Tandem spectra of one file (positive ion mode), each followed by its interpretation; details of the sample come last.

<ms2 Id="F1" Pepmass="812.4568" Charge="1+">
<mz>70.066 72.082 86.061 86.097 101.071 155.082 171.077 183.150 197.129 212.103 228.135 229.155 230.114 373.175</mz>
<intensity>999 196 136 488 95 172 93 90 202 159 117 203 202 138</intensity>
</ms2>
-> Ion C36H62N9O12+, likely [M+H]+ of C36H61N9O12; structure open. A better scan would help confirm this. Confidence 0.83. Elutes at 284 s.
Peaks: 70.066 C4H8N+; 72.082 C4H10N+; 86.061 C4H8NO+; 86.097 C5H12N+; 101.071 C4H9N2O+; 155.082 C7H11N2O2+; 171.077 C7H11N2O3+; 183.150 C10H19N2O+; 197.129 C10H17N2O2+; 212.103 C9H14N3O3+; 228.135 C10H18N3O3+; 229.155 C11H21N2O3+; 230.114 C9H16N3O4+; 373.175 C16H21N8O3+

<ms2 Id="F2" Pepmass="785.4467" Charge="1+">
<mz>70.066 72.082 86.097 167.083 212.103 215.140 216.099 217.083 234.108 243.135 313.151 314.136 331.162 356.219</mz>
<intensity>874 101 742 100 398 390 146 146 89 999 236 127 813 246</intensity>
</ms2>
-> Small ions: 167.083 C8H11N2O2+, 86.097 C5H12N+, 70.066 C4H8N+. Formula: undetermined. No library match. Elutes at 283 s.

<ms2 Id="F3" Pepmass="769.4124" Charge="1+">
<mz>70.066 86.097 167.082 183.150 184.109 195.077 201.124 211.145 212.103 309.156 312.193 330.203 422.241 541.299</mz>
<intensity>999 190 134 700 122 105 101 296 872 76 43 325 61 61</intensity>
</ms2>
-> Ion C34H57N8O12+, likely [M+H]+ of C34H56N8O12; structure open. Confidence 0.80. Elutes at 285 s.
Peaks: 70.066 C4H8N+; 86.097 C5H12N+; 167.082 C8H11N2O2+; 183.150 C10H19N2O+; 184.109 C8H14N3O2+; 195.077 C9H11N2O3+; 201.124 C9H17N2O3+; 211.145 C11H19N2O2+; 212.103 C9H14N3O3+; 312.193 C15H26N3O4+; 330.203 C15H28N3O5+

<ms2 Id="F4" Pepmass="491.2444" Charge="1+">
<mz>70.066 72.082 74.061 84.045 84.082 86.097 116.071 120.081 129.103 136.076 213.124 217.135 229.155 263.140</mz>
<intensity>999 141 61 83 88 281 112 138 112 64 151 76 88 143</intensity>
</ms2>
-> Small ions: 136.076 C8H10NO+, 129.103 C6H13N2O+, 120.081 C8H10N+, 116.071 C5H10NO2+, 86.097 C5H12N+, 84.082 C5H10N+, 84.045 C4H6NO+, 72.082 C4H10N+, 70.066 C4H8N+. Formula: undetermined. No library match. Elutes at 283 s.

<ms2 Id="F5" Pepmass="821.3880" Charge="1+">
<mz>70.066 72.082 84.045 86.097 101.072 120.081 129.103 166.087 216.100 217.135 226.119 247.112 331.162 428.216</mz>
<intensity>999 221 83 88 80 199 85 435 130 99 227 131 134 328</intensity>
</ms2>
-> Tentative composition C37H57N8O11S+. This spectrum alone may not be enough to confirm it. Confidence 0.59. Elutes at 283 s.
Structure candidates for C37H56N8O11S [M+H]+, most likely first: 0.11 CCC(C)C(NC(=O)C1CCCN1C(=O)C(CCSC)NC(=O)C(N)CC(=O)O)C(=O)NC(CCC(N)=O)C(=O)NC(C)C(=O)NC(Cc1ccccc1)C(=O)O; 0.89 something else
Peaks: 70.066 C4H8N+; 72.082 C4H10N+; 84.045 C4H6NO+; 86.097 C5H12N+; 101.072 C4H9N2O+; 120.081 C8H10N+; 129.103 C6H13N2O+; 216.100 C9H10N7+; 226.119 C10H16N3O3+

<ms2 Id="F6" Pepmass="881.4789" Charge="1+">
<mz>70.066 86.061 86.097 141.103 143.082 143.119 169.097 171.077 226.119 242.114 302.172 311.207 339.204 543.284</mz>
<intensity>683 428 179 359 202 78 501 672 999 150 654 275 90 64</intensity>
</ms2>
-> Small ions: 171.077 C7H11N2O3+, 143.119 C7H15N2O+, 143.082 C6H11N2O2+, 141.103 C7H13N2O+, 86.097 C5H12N+, 86.061 C4H8NO+. Formula: undetermined. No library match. Elutes at 285 s.

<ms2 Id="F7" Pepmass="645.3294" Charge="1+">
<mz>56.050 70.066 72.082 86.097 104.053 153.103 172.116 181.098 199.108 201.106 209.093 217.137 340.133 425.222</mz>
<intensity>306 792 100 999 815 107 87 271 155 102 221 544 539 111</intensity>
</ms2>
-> Tentative composition C28H49N6O9S+. Confidence 0.59. Elutes at 283 s.
Structure candidates for C28H48N6O9S [M+H]+, most likely first: 0.19 CCC(C)C(NC(=O)C(CCSC)NC(=O)C1CCCN1C(=O)C(N)CCC(=O)O)C(=O)NCC(=O)NC(C(=O)O)C(C)C; 0.81 something else
Peaks: 56.050 C3H6N+; 70.066 C4H8N+; 72.082 C4H10N+; 86.097 C5H12N+; 104.053 C4H10NS+; 153.103 C8H13N2O+; 172.116 C9H18NS+; 181.098 C9H13N2O2+; 199.108 C9H15N2O3+; 201.106 C9H17N2OS+; 209.093 C10H13N2O3+; 217.137 C10H21N2OS+

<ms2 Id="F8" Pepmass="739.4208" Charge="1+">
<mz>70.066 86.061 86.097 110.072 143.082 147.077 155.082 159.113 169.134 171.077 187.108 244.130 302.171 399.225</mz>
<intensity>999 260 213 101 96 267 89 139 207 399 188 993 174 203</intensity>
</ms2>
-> Small ions: 171.077 C7H11N2O3+, 169.134 C9H17N2O+, 159.113 C7H15N2O2+, 155.082 C7H11N2O2+, 147.077 C5H11N2O3+, 143.082 C6H11N2O2+, 110.072 C5H8N3+, 86.097 C5H12N+, 86.061 C4H8NO+, 70.066 C4H8N+. Formula: undetermined. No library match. Elutes at 284 s.

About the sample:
Sample origin: Bifidobacterium longum
MS platform: Q Exactive
Preparation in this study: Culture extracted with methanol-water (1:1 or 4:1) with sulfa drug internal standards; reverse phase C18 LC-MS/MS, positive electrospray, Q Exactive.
Time: 24 h
Strain: ATCC 15697
Method: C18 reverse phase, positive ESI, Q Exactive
Treatment: no chemical mixture (control)
Extract: methanol-water 1:1
Title: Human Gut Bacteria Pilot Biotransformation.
